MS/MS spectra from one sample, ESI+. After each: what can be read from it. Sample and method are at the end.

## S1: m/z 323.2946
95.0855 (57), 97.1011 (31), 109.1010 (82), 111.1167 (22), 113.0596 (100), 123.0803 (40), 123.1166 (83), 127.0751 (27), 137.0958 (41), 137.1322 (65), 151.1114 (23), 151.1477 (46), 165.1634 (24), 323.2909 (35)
Likely formula C21H38O2 ([M+H]+, ion C21H39O2+). tR 1759 s.
Peak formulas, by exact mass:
- m/z 323.2909 C21H39O2+ precursor
- m/z 165.1634 C12H21+
- m/z 151.1477 C11H19+
- m/z 151.1114 C10H15O+
- m/z 137.1322 C10H17+
- m/z 137.0958 C9H13O+
- m/z 127.0751 C7H11O2+
- m/z 123.1166 C9H15+
- m/z 123.0803 C8H11O+
- m/z 113.0596 C6H9O2+
- m/z 111.1167 C8H15+
- m/z 109.1010 C8H13+
- m/z 97.1011 C7H13+
- m/z 95.0855 C7H11+

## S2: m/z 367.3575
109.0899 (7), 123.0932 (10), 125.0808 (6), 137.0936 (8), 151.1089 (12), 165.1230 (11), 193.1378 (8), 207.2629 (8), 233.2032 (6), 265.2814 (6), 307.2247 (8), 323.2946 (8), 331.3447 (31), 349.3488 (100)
Best ion formula, uncertain: C24H47O2+. tR 1770 s.
Peak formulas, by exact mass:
- m/z 349.3488 C24H45O+ (H2O lost)
- m/z 323.2946 C21H39O2+ (C3H8 lost)

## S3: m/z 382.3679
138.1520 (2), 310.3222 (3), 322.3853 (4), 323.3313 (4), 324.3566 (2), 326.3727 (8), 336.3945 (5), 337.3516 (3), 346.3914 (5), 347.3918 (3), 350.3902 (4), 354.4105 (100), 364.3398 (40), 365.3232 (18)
The ion is C24H48NO2+. This scan alone may not settle the call. Much of the strong signal is not assigned to this ion. tR 1774 s.

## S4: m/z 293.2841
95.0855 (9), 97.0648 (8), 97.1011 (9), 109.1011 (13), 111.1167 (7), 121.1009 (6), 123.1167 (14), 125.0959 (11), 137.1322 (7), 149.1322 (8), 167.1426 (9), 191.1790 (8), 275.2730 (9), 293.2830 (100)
The ion is C20H37O+. This scan alone may not settle the call. tR 1774 s.
Peak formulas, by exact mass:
- m/z 293.2830 C20H37O+ precursor
- m/z 275.2730 C20H35+ (H2O lost)
- m/z 191.1790 C14H23+
- m/z 167.1426 C11H19O+
- m/z 149.1322 C11H17+
- m/z 137.1322 C10H17+
- m/z 125.0959 C8H13O+
- m/z 123.1167 C9H15+
- m/z 121.1009 C9H13+
- m/z 111.1167 C8H15+
- m/z 109.1011 C8H13+
- m/z 97.1011 C7H13+
- m/z 97.0648 C6H9O+
- m/z 95.0855 C7H11+

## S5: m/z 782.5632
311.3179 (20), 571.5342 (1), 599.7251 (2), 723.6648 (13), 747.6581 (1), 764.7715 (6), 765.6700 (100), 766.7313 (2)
Best ion formula, uncertain: C42H82NNaO8P+. This ion alone may not settle the call. Much of the strong signal is not assigned to this ion. tR 1776 s.

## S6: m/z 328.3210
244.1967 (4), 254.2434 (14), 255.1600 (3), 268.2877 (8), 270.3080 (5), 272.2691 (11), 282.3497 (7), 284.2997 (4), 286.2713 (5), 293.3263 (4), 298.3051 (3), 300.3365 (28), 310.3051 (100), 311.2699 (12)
Best ion formula, uncertain: C20H42NO2+. Much of the strong signal is not assigned to this ion. tR 1778 s.

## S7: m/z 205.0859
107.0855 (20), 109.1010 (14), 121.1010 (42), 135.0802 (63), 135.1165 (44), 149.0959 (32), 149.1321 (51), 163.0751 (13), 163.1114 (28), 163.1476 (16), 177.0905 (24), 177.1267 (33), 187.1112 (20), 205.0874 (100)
The ion is C12H13O3+. tR 1780 s.

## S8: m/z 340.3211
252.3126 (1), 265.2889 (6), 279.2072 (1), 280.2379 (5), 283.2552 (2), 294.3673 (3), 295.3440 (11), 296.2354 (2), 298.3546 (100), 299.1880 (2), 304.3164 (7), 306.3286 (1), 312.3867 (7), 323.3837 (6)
The ion is C21H42NO2+. This scan alone may not settle the call. Much of the strong signal is not assigned to this ion. tR 1786 s.

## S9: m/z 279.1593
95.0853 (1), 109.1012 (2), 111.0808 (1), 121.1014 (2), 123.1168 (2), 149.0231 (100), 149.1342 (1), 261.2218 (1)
Tentatively Dibutyl phthalate, CCCCOC(=O)c1ccccc1C(=O)OCCCC or a related isomer (C16H22O4, [M+H]+). tR 1789 s.
Possible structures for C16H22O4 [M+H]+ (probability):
- Dibutyl phthalate, CCCCOC(=O)c1ccccc1C(=O)OCCCC, p=0.52
- Diisobutyl phthalate, CC(C)COC(=O)c1ccccc1C(=O)OCC(C)C, p=0.07
- MEHP, CCCCC(CC)COC(=O)c1ccccc1C(=O)O, p=0.05
- none of these, p=0.36
Peak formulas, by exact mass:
- m/z 149.0231 C8H5O3+

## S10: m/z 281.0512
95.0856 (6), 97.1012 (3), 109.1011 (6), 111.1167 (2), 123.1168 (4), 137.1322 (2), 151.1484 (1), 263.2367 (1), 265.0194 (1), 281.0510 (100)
No annotation. tR 1791 s.

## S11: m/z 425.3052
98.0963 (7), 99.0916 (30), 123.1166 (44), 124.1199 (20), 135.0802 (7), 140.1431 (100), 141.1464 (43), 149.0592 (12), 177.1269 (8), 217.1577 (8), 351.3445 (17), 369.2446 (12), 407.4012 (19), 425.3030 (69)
Precursor loses C4H8 to 369.2446. Small ions: 140.1431 C9H18N+, 99.0916 C5H11N2+, 98.0963 C6H12N+. tR 1794 s.

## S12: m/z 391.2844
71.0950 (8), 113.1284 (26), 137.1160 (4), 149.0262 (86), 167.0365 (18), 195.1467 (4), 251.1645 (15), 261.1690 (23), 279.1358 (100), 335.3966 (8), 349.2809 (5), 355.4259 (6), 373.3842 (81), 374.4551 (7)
Best ion formula, uncertain: C24H39O4+. Much of the strong signal is not assigned to this ion. tR 1798 s.

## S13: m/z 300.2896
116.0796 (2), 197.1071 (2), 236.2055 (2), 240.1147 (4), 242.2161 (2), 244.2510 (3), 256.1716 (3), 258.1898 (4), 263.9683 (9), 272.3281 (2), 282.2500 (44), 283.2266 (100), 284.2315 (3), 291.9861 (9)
Best ion formula, uncertain: C18H38NO2+. Much of the strong signal is not assigned to this ion. tR 1801 s.

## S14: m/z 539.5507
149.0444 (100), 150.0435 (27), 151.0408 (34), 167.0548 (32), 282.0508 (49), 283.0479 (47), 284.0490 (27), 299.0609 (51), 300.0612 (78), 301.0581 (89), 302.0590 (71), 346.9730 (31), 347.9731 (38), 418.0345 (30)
Unknown. tR 1802 s.

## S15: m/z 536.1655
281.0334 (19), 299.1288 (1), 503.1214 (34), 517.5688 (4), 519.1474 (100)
Reads as siloxane background ion. This scan alone may not settle the call. tR 1809 s.

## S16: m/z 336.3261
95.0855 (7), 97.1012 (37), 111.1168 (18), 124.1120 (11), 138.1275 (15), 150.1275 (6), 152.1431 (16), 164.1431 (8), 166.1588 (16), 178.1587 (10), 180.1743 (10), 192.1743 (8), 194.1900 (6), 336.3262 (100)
Likely formula C22H41NO ([M+H]+, ion C22H42NO+). tR 1811 s.
Peak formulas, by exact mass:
- m/z 336.3262 C22H42NO+ precursor
- m/z 194.1900 C13H24N+
- m/z 192.1743 C13H22N+
- m/z 180.1743 C12H22N+
- m/z 178.1587 C12H20N+
- m/z 166.1588 C11H20N+
- m/z 164.1431 C11H18N+
- m/z 152.1431 C10H18N+
- m/z 150.1275 C10H16N+
- m/z 138.1275 C9H16N+
- m/z 124.1120 C8H14N+
- m/z 111.1168 C8H15+
- m/z 97.1012 C7H13+
- m/z 95.0855 C7H11+

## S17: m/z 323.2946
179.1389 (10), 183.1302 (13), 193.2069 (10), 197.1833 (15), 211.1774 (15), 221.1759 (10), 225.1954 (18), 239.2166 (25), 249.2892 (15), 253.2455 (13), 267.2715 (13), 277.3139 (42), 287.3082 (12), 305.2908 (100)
The ion is C21H39O2+. This scan alone may not settle the call. Much of the strong signal is not assigned to this ion. tR 1816 s.

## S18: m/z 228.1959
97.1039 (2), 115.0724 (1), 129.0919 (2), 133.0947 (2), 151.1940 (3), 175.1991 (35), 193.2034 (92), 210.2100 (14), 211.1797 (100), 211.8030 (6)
The ion is C13H26NO2+. This scan alone may not settle the call. Much of the strong signal is not assigned to this ion. tR 1817 s.

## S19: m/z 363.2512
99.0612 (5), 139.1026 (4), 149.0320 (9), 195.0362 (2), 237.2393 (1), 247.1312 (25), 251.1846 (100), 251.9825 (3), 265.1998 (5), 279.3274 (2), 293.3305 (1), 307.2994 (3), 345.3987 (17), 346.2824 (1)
The ion is C20H36NaO4+. This scan alone may not settle the call. tR 1818 s.

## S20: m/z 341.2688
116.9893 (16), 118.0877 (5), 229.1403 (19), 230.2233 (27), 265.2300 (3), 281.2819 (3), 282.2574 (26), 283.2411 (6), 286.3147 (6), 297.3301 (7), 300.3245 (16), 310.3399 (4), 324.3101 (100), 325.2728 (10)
The ion is C20H37O4+. This ion alone may not settle the call. Much of the strong signal is not assigned to this ion. tR 1819 s.

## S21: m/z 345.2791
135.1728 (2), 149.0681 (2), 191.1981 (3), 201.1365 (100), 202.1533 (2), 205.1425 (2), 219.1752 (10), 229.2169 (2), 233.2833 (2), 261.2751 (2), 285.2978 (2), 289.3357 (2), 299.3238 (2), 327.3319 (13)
The ion is C23H37O2+. This scan alone may not settle the call. Much of the strong signal is not assigned to this ion. tR 1836 s.

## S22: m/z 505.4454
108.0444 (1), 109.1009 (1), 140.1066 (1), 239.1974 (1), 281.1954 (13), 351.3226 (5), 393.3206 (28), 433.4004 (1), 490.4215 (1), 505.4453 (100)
Candidate ion formulas, none certain: C30H57N4O2+, score 0.33. tR 1841 s.

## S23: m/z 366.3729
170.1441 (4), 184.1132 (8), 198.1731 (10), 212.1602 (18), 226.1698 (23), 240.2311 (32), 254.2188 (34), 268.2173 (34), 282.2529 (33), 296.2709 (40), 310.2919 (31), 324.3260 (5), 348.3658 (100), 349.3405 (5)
Best ion formula, uncertain: C24H48NO+. Much of the strong signal is not assigned to this ion. tR 1845 s.

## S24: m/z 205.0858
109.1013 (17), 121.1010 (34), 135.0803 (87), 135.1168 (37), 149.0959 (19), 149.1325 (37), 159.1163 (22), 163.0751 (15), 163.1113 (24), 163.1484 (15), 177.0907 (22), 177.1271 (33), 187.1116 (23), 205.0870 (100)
The ion is C12H13O3+. tR 1847 s.

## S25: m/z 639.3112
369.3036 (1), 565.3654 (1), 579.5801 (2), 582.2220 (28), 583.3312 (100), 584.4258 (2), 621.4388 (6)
Best ion formula, uncertain: C44H39N4O+. This scan alone may not settle the call. Much of the strong signal is not assigned to this ion. tR 1849 s.

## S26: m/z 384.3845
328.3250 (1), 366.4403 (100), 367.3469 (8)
Best ion formula, uncertain: C24H50NO2+. Much of the strong signal is not assigned to this ion. tR 1852 s.

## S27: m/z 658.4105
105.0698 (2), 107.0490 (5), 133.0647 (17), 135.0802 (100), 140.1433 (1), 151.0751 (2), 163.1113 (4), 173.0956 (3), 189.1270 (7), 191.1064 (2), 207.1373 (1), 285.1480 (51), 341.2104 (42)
Likely formula C41H52O6 ([M+NH4]+, ion C41H56NO6+). Class: Benzene and substituted derivatives. tR 1859 s.
Possible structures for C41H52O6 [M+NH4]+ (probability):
- CC(C)(C)c1ccc(OCC(O)COc2ccc(C(C)(C)c3ccc(OCC(O)COc4ccc(C(C)(C)C)cc4)cc3)cc2)cc1 (in silico), p=0.22
- none of these, p=0.78
Peak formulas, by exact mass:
- m/z 341.2104 C22H29O3+
- m/z 285.1480 C18H21O3+
- m/z 189.1270 C13H17O+
- m/z 135.0802 C9H11O+
- m/z 133.0647 C9H9O+
- m/z 107.0490 C7H7O+

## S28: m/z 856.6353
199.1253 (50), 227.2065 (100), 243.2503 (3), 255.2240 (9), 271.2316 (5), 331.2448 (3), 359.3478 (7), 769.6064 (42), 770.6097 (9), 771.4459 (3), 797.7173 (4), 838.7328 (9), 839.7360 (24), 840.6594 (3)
Best ion formula, uncertain: C44H90NO14+. This scan alone may not settle the call. Much of the strong signal is not assigned to this ion. tR 1869 s.

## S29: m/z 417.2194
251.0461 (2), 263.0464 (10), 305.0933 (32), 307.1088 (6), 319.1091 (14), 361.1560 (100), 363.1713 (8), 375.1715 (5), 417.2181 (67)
Candidate ion formulas, none certain: C23H33N2O3S+, score 0.19. Precursor loses C4H8 to 361.1560. tR 1871 s.

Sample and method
Species: Homo sapiens
Instrument: LTQ Orbitrap Velos
Run details: treatment: mock infection (control); material: primary lung fibroblasts; method: lipidomics LC-MS/MS, HSST3 column, positive mode; time: 24 h
Title: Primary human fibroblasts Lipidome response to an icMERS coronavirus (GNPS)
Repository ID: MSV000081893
